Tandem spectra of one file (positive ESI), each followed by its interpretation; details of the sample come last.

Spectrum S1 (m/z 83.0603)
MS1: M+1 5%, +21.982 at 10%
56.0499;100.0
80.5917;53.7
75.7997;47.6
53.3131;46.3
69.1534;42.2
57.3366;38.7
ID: Composition C4H7N2+; not identified further. May be an in-source fragment. Much of the strong signal is not assigned to this ion. tR 22 s. Energy setting: 40.

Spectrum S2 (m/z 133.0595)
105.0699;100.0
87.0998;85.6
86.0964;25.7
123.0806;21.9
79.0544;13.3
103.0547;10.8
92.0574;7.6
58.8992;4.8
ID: No confident match or formula. tR 226 s. Energy setting: 40.

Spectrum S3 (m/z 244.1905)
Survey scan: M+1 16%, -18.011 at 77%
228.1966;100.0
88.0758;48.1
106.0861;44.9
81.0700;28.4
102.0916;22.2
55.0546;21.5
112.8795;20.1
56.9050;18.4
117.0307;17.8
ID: Tentative composition C13H26NO3+. tR 233 s. Energy setting: 40.
Peak formulas, by exact mass: 55.0546 = C4H7+; 81.0700 = C6H9+; 88.0758 = C4H10NO+; 102.0916 = C5H12NO+; 106.0861 = C4H12NO2+

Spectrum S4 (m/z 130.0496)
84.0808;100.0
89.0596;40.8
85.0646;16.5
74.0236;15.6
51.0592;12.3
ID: Tentative composition C5H8NO3+. Much of the strong signal is not assigned to this ion. tR 259 s. Energy setting: 40.

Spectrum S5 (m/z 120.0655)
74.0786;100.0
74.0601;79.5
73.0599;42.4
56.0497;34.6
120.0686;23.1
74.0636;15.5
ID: Composition C4H10NO3+; not identified further. The spectrum may be mixed. tR 261 s. Energy setting: 40.

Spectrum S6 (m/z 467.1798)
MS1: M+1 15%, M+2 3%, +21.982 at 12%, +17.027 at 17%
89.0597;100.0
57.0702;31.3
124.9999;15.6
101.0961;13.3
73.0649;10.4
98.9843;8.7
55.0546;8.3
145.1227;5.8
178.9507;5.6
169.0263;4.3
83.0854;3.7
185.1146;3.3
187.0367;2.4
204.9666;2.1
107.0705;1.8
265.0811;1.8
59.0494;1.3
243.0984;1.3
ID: Likely formula C16H36O11P2 ([M+H]+, ion C16H37O11P2+). tR 271 s. Energy setting: 40.
Chance of each structure for C16H36O11P2 [M+H]+: CCCCOCCOCCOP(=O)(O)OP(=O)(O)OCCOCCOCCCC (in silico): 0.20; something else: 0.80
Peak formulas, by exact mass: 55.0546 = C4H7+; 57.0702 = C4H9+; 73.0649 = C4H9O+; 89.0597 = C4H9O2+; 98.9843 = H4O4P+; 101.0961 = C6H13O+; 124.9999 = C2H6O4P+; 145.1227 = C8H17O2+; 169.0263 = C4H10O5P+

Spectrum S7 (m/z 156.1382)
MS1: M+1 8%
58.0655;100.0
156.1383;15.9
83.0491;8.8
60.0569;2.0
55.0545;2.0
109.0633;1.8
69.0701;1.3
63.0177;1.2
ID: [M+H]+ of C9H17NO, probably Triacetonamine, CC1(C)CC(=O)CC(C)(C)N1. Likely class: Piperidines. tR 284 s. Energy setting: 40.
Chance of each structure for C9H17NO [M+H]+: Triacetonamine, CC1(C)CC(=O)CC(C)(C)N1: 0.85; something else: 0.15
Peak formulas, by exact mass: 58.0655 = C3H8N+; 83.0491 = C5H7O+; 156.1383 = C9H18NO+ (precursor)

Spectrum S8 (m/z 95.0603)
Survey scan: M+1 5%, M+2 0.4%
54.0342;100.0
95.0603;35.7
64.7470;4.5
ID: Composition C5H7N2+; not identified further. This scan alone may not settle the call. tR 315 s. Energy setting: 40.
Peak formulas, by exact mass: 54.0342 = C3H4N+; 95.0603 = C5H7N2+ (precursor)

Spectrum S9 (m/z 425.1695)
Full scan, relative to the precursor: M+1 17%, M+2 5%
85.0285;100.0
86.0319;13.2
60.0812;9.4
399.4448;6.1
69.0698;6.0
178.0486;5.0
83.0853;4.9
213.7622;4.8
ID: Tentatively bis[2-(2-butoxyethoxy)ethyl] hydrogen phosphate, CCCCOCCOCCOP(=O)(O)OCCOCCOCCCC (C16H35O8P, [M+K]+). Likely class: Organic phosphoric acids and derivatives. This ion alone may not settle the call. tR 331 s. Energy setting: 40.
Peak formulas, by exact mass: 69.0698 = C5H9+; 83.0853 = C6H11+; 85.0285 = C4H5O2+

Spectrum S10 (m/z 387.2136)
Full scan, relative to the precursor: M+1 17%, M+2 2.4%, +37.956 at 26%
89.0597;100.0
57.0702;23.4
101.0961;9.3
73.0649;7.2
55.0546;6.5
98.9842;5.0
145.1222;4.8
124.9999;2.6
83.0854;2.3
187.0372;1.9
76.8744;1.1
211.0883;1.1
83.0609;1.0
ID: Tentatively bis[2-(2-butoxyethoxy)ethyl] hydrogen phosphate, CCCCOCCOCCOP(=O)(O)OCCOCCOCCCC (C16H35O8P, [M+H]+). tR 335 s. Energy setting: 40.
Chance of each structure for C16H35O8P [M+H]+: bis[2-(2-butoxyethoxy)ethyl] hydrogen phosphate, CCCCOCCOCCOP(=O)(O)OCCOCCOCCCC: 0.70; something else: 0.30
Peak formulas, by exact mass: 55.0546 = C4H7+; 57.0702 = C4H9+; 73.0649 = C4H9O+; 89.0597 = C4H9O2+; 98.9842 = H4O4P+; 101.0961 = C6H13O+; 145.1222 = C8H17O2+

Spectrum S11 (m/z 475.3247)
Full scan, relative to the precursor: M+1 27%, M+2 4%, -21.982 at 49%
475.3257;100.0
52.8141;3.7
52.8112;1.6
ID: Composition C24H44N4NaO4+; not identified further. This ion alone may not settle the call. tR 370 s. Energy setting: 40.

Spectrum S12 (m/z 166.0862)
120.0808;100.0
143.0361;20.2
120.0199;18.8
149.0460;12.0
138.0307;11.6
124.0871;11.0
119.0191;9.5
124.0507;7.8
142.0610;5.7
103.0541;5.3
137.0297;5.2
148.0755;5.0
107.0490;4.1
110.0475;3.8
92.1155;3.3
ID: Likely formula C9H11NO2 ([M+H]+, ion C9H12NO2+). The spectrum may be mixed. tR 417 s. Energy setting: 40.
Chance of each structure: Cinnamic acid, O=C(O)C=Cc1ccccc1 as [M+NH4]+: 0.13; Phenylalanine, NC(Cc1ccccc1)C(=O)O as [M+H]+: 0.04; something else: 0.83
Peak formulas, by exact mass: 103.0541 = C8H7+; 107.0490 = C7H7O+; 120.0199 = C7H4O2+•; 120.0808 = C8H10N+; 148.0755 = C9H10NO+

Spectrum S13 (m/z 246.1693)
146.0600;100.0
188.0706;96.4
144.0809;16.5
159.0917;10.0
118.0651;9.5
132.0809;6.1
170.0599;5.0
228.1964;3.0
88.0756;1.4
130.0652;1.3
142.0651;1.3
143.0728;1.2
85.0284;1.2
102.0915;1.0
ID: Composition C12H24NO4+; not identified further. This scan alone may not settle the call. Much of the strong signal is not assigned to this ion. tR 444 s. Energy setting: 40.

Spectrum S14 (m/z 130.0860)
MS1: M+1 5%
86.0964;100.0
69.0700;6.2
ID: Composition C6H12NO2+; not identified further. tR 491 s. Energy setting: 40.
Peak formulas, by exact mass: 69.0700 = C5H9+; 86.0964 = C5H12N+

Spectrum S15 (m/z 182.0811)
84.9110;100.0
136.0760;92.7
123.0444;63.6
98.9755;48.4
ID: Likely formula C9H11NO3 ([M+H]+, ion C9H12NO3+). tR 558 s. Energy setting: 40.
Chance of each structure for C9H11NO3 [M+H]+: o-Tyrosine, NC(Cc1ccccc1O)C(=O)O: 0.47; Adrenalone, CNCC(=O)c1ccc(O)c(O)c1: 0.17; 3-Hydroxyphenylalanine, NC(Cc1cccc(O)c1)C(=O)O: 0.06; something else: 0.30
Peak formulas, by exact mass: 123.0444 = C7H7O2+; 136.0760 = C8H10NO+

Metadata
Sample origin: Mus musculus
Acquired on: Thermo Q Exactive Orbitrap
Genotype: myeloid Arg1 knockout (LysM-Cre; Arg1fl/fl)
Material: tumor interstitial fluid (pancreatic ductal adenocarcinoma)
This injection: chromatography: HILIC; XBridge Amide (100 x 4.6mm,3.5um)
Data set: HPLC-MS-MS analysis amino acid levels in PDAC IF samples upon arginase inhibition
